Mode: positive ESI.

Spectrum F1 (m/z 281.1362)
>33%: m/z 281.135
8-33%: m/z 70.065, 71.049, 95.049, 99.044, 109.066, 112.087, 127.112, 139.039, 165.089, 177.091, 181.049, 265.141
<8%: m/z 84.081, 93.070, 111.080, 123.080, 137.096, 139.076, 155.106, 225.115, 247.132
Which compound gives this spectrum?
Fragments with one fitting formula: 109.066 C7H9O+, 93.070 C7H9+, 84.081 C5H10N+, 70.065 C4H8N+. Often a marker: 84.081 (lysine or pipecolate immonium), 70.065 (proline immonium); isomers are possible. No formula scored well. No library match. It comes off at 138 s.

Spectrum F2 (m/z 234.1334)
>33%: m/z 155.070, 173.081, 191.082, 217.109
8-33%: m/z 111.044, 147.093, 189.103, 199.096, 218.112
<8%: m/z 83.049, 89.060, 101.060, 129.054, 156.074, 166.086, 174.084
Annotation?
Ion formula C10H20NO5+; adduct and structure open. It comes off at 136 s.

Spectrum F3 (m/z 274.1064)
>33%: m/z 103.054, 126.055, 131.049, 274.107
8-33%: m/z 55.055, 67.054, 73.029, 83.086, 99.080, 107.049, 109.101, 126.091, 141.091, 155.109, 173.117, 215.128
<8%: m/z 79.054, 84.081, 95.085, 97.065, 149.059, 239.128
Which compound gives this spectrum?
Candidate ion formulas, none certain: C15H16NO4+, score 0.54. If right, neutral C15H15NO4, [M+H]+. Assuming C15H16NO4+: peaks explained: 149.059 C9H9O2+, 131.049 C9H7O+, 126.091 C7H12NO+, 126.055 C6H8NO2+, 107.049 C7H7O+, 103.054 C8H7+, 99.080 C6H11O+, 97.065 C6H9O+, 95.085 C7H11+, 84.081 C5H10N+, 83.086 C6H11+, 79.054 C6H7+, 73.029 C3H5O2+, 67.054 C5H7+, 55.055 C4H7+. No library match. It comes off at 132 s.

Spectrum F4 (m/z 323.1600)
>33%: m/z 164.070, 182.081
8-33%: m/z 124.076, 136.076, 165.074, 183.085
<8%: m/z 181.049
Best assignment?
Best ion formula, uncertain: C16H23N2O5+. (p = 0.51). It comes off at 137 s.
Peak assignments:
182.081 C9H12NO3+ loss of C7H11NO2
181.049 C9H9O4+ loss of C7H14N2O
164.070 C9H10NO2+ loss of C7H13NO3
136.076 C8H10NO+ loss of C8H13NO4
124.076 C7H10NO+ loss of C9H13NO4

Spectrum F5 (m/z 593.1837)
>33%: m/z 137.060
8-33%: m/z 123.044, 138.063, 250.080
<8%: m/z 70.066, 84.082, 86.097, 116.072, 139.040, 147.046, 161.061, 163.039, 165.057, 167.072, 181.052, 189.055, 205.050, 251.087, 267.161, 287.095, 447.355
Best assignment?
C26H34NaO14+; most likely C26H34O14 as [M+Na]+. No structure assigned. This scan alone may not settle the call. (p = 0.75). It comes off at 132 s.
Peak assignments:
267.161 C15H23O4+
205.050 C11H9O4+
189.055 C11H9O3+
163.039 C9H7O3+
137.060 C8H9O2+
123.044 C7H7O2+

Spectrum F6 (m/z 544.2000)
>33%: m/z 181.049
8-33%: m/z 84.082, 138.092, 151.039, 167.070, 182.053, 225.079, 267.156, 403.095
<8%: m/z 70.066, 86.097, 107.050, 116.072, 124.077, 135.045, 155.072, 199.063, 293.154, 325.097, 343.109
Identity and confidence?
Best ion formula, uncertain: C24H34NO13+. (p = 0.59). It comes off at 131 s.
Peak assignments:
293.154 C20H21O2+
225.079 C14H11NO2+•
181.049 C9H9O4+
167.070 C9H11O3+
151.039 C8H7O3+
135.045 C8H7O2+
107.050 C7H7O+

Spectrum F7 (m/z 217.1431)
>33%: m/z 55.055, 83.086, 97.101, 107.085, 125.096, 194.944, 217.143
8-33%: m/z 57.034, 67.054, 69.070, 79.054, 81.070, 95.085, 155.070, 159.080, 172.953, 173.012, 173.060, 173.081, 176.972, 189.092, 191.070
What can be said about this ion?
A weak lead: MG 8:0;O, C11H22O5, [M+H-H2O]+. (p = 0.73). It comes off at 132 s.
Peak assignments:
217.143 C11H21O4+ (precursor)
173.081 C8H13O4+ loss of C3H8
155.070 C8H11O3+ loss of C3H10O
107.085 C8H11+ loss of C3H10O4
97.101 C7H13+ loss of C4H8O4
95.085 C7H11+ loss of C4H10O4
83.086 C6H11+ loss of C5H10O4
81.070 C6H9+ loss of C5H12O4
79.054 C6H7+ loss of C5H14O4
69.070 C5H9+ loss of C6H12O4
67.054 C5H7+ loss of C6H14O4
57.034 C3H5O+ loss of C8H16O3
55.055 C4H7+ loss of C7H14O4

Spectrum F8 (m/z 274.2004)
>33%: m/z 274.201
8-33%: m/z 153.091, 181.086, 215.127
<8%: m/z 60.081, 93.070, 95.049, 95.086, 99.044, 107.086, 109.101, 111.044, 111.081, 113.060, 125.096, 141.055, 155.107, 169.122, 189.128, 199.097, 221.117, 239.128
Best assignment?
C14H28NO4+; most likely C14H28NO4 as [M]+. No structure assigned. This scan alone may not settle the call. (p = 0.73). It comes off at 135 s.
Peak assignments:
274.201 C14H28NO4+ (precursor)
215.127 C11H19O4+ loss of C3H9N
189.128 C13H17O+ loss of CH11NO3
169.122 C10H17O2+ loss of C4H11NO2
155.107 C9H15O2+ loss of C5H13NO2
141.055 C7H9O3+ loss of C7H19NO
113.060 C6H9O2+ loss of C8H19NO2
111.081 C7H11O+ loss of C7H17NO3
111.044 C6H7O2+ loss of C8H21NO2
109.101 C8H13+ loss of C6H15NO4
107.086 C8H11+ loss of C6H17NO4
99.044 C5H7O2+ loss of C9H21NO2
95.086 C7H11+ loss of C7H17NO4
95.049 C6H7O+ loss of C8H21NO3
93.070 C7H9+ loss of C7H19NO4
60.081 C3H10N+

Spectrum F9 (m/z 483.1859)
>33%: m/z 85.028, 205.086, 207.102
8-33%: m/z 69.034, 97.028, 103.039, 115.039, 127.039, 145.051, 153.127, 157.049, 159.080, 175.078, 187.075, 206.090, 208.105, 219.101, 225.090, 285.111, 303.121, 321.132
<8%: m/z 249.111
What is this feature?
Precursor loses C6H12O6 to 303.121. Fragments with one fitting formula: 115.039 C5H7O3+, 103.039 C4H7O3+, 85.028 C4H5O2+. No formula scored well. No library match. It comes off at 135 s.

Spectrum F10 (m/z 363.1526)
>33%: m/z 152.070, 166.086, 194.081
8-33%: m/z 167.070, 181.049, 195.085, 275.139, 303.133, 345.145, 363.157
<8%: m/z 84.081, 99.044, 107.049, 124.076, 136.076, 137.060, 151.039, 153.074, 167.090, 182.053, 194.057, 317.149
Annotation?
Best ion formula, uncertain: C18H23N2O6+. (p = 0.50). It comes off at 138 s.
Peak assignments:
363.157 C18H23N2O6+ (precursor)
345.145 C18H21N2O5+ loss of H2O
317.149 C17H21N2O4+ loss of CH2O2
303.133 C16H19N2O4+ loss of C2H4O2
275.139 C15H19N2O3+ loss of C3H4O3
194.081 C10H12NO3+ loss of C8H11NO3
181.049 C9H9O4+ loss of C9H14N2O2
167.070 C9H11O3+ loss of C9H12N2O3
166.086 C9H12NO2+ loss of C9H11NO4
152.070 C8H10NO2+
151.039 C8H7O3+
136.076 C8H10NO+
124.076 C7H10NO+
107.049 C7H7O+
99.044 C5H7O2+
84.081 C5H10N+

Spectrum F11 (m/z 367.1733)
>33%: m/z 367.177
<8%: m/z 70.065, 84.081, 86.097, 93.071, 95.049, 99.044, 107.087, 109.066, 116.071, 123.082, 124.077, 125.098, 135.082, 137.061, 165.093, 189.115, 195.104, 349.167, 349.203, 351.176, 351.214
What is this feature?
Fragments with one fitting formula: 116.071 C5H10NO2+, 107.087 C8H11+, 93.071 C7H9+, 86.097 C5H12N+, 84.081 C5H10N+, 70.065 C4H8N+. Often a marker: 86.097 (leucine or isoleucine immonium), 84.081 (lysine or pipecolate immonium), 70.065 (proline immonium); isomers are possible. No formula scored well. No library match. It comes off at 134 s.

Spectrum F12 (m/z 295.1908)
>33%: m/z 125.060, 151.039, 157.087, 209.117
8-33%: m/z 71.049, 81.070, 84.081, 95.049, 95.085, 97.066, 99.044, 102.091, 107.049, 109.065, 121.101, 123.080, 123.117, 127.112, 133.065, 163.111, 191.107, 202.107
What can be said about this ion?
Fragments with one fitting formula: 157.087 C8H13O3+, 123.117 C9H15+, 121.101 C9H13+, 97.066 C6H9O+, 95.085 C7H11+, 84.081 C5H10N+, 81.070 C6H9+. Often a marker: 84.081 (lysine or pipecolate immonium); isomers are possible. No formula scored well. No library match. It comes off at 134 s.

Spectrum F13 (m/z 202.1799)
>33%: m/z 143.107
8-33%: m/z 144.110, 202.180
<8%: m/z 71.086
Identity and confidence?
[M]+ of C11H24NO2; best candidate, uncertain: Hexanoylcholine, CCCCCC(=O)OCC[N+](C)(C)C. Class: Organonitrogen compounds. (p = 0.51). It comes off at 135 s.
Structure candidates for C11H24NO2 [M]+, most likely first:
Hexanoylcholine, CCCCCC(=O)OCC[N+](C)(C)C 0.51
none of these 0.49
Peak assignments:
202.180 C11H24NO2+ (precursor)
143.107 C8H15O2+ loss of C3H9N

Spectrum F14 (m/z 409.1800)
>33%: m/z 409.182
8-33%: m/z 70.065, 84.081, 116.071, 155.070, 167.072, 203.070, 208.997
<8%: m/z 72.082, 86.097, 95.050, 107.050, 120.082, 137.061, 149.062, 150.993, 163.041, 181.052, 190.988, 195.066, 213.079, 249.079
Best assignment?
Fragments with one fitting formula: 116.071 C5H10NO2+, 107.050 C7H7O+, 95.050 C6H7O+, 86.097 C5H12N+, 84.081 C5H10N+, 72.082 C4H10N+, 70.065 C4H8N+. Often a marker: 86.097 (leucine or isoleucine immonium), 84.081 (lysine or pipecolate immonium), 70.065 (proline immonium); isomers are possible. No formula scored well. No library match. It comes off at 131 s.

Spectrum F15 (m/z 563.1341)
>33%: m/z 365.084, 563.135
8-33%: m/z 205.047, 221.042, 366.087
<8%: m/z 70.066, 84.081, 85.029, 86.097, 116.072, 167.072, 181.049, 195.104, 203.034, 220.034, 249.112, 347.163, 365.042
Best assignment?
[M+Na]+ of C24H28O14; a weak lead is COc1cc(C(=O)OCC2OC(Oc3c(OC)cc(C(=O)O)cc3OC)C(O)C(O)C2O)cc(OC)c1O or something close to it. (p = 0.52). It comes off at 136 s.
Structure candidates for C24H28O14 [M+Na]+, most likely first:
COc1cc(C(=O)OCC2OC(Oc3c(OC)cc(C(=O)O)cc3OC)C(O)C(O)C2O)cc(OC)c1O 0.38
COc1cc(C(=O)OCC2OC(OC(=O)c3cc(OC)c(O)c(OC)c3)C(O)C(O)C2O)cc(OC)c1O 0.21
none of these 0.41
Peak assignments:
563.135 C24H28NaO14+ (precursor)
249.112 C14H17O4+
221.042 C9H10NaO5+
220.034 C9H9NaO5+•
205.047 C9H10NaO4+
203.034 C11H7O4+
181.049 C9H9O4+
85.029 C4H5O2+

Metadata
Species: Homo sapiens
Instrument: Q Exactive
Preparation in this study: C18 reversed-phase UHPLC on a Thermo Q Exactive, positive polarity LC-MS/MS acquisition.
Material: feces
Method: C18 RP-UHPLC, positive mode, Q Exactive
Title: ONR HumanStudy
Tags: Sleep
MassIVE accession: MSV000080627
